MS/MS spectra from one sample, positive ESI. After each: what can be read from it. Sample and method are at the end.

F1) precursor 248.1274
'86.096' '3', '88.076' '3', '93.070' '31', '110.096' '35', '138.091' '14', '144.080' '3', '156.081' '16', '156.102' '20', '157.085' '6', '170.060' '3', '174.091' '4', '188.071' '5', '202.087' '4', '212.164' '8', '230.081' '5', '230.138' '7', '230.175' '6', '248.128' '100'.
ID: Ion formula probably C14H18NO3+. It comes off at 173 s.
Ranked candidates for C14H17NO3 [M+H]+: 7% 4-(8-azabicyclo[3.2.1]octan-1-yloxy)benzoic acid, O=C(O)c1ccc(OC23CCCC(CC2)N3)cc1; 4% O=C(OC1CC2CCC(C1)N2)c1cccc(O)c1 (in silico); 89% something else

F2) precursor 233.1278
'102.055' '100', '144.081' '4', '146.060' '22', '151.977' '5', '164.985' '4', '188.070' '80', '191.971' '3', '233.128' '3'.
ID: Likely 2-(dimethylamino)-3-(1H-indol-3-yl)propanoic acid, CN(C)C(Cc1c[nH]c2ccccc12)C(=O)O (C13H16N2O2, [M+H]+). It comes off at 172 s.
Ranked candidates for C13H16N2O2 [M+H]+: 77% 2-(dimethylamino)-3-(1H-indol-3-yl)propanoic acid, CN(C)C(Cc1c[nH]c2ccccc12)C(=O)O; 23% something else

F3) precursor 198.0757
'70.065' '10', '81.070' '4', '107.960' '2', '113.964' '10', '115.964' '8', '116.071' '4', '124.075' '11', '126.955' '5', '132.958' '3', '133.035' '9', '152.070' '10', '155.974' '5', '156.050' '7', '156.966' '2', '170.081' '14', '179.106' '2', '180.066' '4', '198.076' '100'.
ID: Likely Succinyl-L-proline, O=C(O)CCC(=O)N1CCCC1C(=O)O (C9H13NO5, [M+H-H2O]+). It comes off at 150 s.

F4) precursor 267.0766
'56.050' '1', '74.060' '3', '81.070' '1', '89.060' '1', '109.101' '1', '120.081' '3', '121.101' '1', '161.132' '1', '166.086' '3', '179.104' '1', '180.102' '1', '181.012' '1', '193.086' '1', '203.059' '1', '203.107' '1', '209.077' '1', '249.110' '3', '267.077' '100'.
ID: Fragments with one fitting formula: 109.101 C8H13+, 81.070 C6H9+, 74.060 C3H8NO+. It comes off at 188 s.

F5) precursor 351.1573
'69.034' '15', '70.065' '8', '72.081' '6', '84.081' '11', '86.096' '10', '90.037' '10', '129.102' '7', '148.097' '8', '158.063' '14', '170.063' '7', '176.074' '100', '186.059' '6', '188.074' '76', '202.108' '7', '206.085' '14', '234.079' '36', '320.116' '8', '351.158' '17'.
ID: Ion C14H27N2O6S+, likely [M+H]+ of C14H26N2O6S; structure open. It comes off at 149 s.

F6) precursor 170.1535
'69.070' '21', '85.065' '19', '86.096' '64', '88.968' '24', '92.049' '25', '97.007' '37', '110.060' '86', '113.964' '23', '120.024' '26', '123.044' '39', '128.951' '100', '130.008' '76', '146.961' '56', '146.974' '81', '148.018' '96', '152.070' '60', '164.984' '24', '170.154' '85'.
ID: Ion formula probably C10H20NO+. This ion alone may not settle the call. It comes off at 163 s.

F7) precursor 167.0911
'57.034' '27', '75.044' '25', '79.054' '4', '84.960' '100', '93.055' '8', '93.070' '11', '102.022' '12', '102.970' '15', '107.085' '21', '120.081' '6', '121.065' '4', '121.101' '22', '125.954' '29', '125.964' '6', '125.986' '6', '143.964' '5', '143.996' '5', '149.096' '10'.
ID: Ion C6H15O5+, likely [M+H]+ of C6H14O5; structure open. Much of the strong signal is not assigned to this ion. It comes off at 193 s.

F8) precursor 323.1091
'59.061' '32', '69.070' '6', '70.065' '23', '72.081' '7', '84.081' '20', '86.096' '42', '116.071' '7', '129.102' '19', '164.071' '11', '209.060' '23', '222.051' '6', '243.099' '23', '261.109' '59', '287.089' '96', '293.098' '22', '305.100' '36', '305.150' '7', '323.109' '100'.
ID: Candidate ion formulas, none certain: C12H15N6O5+ (score 0.26, explains 89%). Neutral losses: H2O to 305.100, 2 H2O to 287.089. Fragments with one fitting formula: 86.096 C5H12N+, 70.065 C4H8N+, 59.061 C2H7N2+. It comes off at 170 s.

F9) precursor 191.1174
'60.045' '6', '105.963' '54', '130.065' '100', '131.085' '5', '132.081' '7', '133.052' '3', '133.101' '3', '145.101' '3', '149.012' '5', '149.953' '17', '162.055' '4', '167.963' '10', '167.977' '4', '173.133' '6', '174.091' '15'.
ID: Ion formula probably C11H15N2O+. The call may need more than this one scan. It comes off at 167 s.
Ranked candidates for C11H14N2O [M+H]+: 43% Tryptophanol, NC(CO)Cc1c[nH]c2ccccc12; 57% something else

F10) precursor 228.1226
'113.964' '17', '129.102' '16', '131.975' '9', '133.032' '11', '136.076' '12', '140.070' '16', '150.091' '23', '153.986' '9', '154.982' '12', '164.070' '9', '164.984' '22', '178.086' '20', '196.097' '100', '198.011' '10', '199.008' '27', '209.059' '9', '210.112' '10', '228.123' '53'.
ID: Ion C11H18NO4+, likely [M+H]+ of C11H17NO4; structure open. Class: Carboxylic acids and derivatives. A better scan would help confirm this. It comes off at 146 s.

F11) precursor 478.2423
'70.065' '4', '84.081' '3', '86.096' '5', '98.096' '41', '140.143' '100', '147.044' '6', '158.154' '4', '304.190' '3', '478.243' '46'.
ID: Candidate ion formulas, none certain: C25H36NO8+ (score 0.88, explains 94%). Fragments with one fitting formula: 140.143 C9H18N+, 98.096 C6H12N+, 86.096 C5H12N+. It comes off at 167 s.

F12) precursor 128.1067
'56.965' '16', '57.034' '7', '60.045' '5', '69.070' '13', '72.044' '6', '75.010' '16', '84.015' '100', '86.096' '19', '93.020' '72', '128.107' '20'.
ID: Ion formula probably C7H14NO+. Possibly formed in the source. Much of the strong signal is not assigned to this ion. It comes off at 150 s.

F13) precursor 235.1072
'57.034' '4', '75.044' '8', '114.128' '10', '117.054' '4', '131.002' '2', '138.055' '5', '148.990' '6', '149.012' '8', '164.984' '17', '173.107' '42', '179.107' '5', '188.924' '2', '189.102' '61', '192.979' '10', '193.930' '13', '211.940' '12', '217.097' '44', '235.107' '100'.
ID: Ion C12H15N2O3+, likely [M+H]+ of C12H14N2O3; structure open. It comes off at 136 s.

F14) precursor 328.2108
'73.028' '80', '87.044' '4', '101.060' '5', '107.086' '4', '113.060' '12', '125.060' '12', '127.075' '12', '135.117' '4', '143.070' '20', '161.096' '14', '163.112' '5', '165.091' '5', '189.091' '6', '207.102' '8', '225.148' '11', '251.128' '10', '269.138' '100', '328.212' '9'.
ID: Ion C17H30NO5+, likely [M]+ of C17H30NO5; structure open. It comes off at 191 s.

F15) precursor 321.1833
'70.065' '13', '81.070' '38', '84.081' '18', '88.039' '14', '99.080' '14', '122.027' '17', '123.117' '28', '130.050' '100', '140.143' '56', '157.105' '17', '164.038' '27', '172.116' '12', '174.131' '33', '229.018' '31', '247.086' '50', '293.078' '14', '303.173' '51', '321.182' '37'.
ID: Candidate ion formulas, none certain: C14H29N2O4S+ (score 0.75, explains 81%). The first would be C14H28N2O4S as [M+H]+. Neutral losses: H2O to 303.173. Fragments with one fitting formula: 140.143 C9H18N+, 130.050 C5H8NO3+, 81.070 C6H9+. It comes off at 160 s.

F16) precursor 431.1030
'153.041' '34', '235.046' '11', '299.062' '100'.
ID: Reads as siloxane background ion. It comes off at 133 s.

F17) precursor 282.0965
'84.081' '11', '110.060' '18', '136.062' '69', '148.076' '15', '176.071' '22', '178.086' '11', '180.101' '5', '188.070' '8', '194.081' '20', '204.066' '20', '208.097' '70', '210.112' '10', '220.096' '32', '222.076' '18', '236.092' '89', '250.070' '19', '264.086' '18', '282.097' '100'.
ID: Ion C13H16NO6+, likely [M+H]+ of C13H15NO6; structure open. It comes off at 127 s.
Ranked candidates for C13H15NO6 [M+H]+: 6% O=C(O)CCc1cc(O)c2n(c1=O)C(C(=O)O)CCC2; 3% 4-(5-methoxy-5-oxopentyl)pyridine-2,6-dicarboxylic acid, COC(=O)CCCCc1cc(C(=O)O)nc(C(=O)O)c1; 3% CCC1(O)C(=O)OCc2c1cc(C(=O)OC)n(C)c2=O; 88% something else

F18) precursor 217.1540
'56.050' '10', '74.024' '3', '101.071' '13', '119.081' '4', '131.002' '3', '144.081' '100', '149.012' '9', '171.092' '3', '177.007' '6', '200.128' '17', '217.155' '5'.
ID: Ion formula probably C10H21N2O3+. Much of the strong signal is not assigned to this ion. It comes off at 177 s.

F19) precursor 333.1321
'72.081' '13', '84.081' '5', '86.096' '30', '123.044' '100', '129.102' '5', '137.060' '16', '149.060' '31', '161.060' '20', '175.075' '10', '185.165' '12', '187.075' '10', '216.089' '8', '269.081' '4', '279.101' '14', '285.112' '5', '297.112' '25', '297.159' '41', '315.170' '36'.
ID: Neutral losses: 2 H2O to 297.112, 3 H2O to 279.101, C6H10O4 to 187.075. Fragments with one fitting formula: 137.060 C8H9O2+, 123.044 C7H7O2+, 86.096 C5H12N+. It comes off at 151 s.

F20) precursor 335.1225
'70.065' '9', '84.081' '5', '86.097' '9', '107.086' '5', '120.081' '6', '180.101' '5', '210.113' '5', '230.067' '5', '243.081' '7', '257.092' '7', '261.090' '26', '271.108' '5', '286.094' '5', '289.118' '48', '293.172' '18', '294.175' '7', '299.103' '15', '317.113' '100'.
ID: Ion C16H19N2O6+, likely [M+H]+ of C16H18N2O6; structure open. A better scan would help confirm this. It comes off at 190 s.

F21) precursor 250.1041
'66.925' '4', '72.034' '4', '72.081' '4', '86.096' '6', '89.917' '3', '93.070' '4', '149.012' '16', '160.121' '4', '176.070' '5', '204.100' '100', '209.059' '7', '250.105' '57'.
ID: Ion formula probably C11H17NNaO4+. It comes off at 184 s.
Ranked candidates for C11H17NO4 [M+Na]+: 12% 3-oxo-N-[(3S)-2-oxooxolan-3-yl]heptanamide, CCCCC(=O)CC(=O)NC1CCOC1=O; 88% something else

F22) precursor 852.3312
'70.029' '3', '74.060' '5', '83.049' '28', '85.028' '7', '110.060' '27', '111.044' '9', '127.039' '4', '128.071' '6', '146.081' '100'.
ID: Fragments with one fitting formula: 146.081 C6H12NO3+, 110.060 C6H8NO+, 83.049 C5H7O+. It comes off at 130 s.

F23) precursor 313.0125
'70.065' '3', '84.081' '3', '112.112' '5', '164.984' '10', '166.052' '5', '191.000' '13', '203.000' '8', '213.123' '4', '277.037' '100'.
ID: Candidate ion formulas, none certain: C13H11Cl2N2O3+ (score 0.15, explains 70%). Neutral losses: HCl to 277.037. Fragments with one fitting formula: 112.112 C7H14N+. It comes off at 132 s.

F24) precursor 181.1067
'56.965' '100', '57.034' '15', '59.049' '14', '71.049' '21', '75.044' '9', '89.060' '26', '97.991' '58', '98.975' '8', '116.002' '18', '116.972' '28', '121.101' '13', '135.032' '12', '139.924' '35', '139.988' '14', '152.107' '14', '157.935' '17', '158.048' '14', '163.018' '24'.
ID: Ion C7H17O5+, likely [M+H]+ of C7H16O5; structure open. Much of the strong signal is not assigned to this ion. It comes off at 190 s.

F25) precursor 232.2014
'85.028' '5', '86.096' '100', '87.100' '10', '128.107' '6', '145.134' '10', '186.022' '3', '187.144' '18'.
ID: Ion formula probably C11H26N3O2+. The call may need more than this one scan. It comes off at 150 s.

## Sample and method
Organism or sample type: Mandrillus sphinx
Mass spectrometer: Q Exactive
Sample: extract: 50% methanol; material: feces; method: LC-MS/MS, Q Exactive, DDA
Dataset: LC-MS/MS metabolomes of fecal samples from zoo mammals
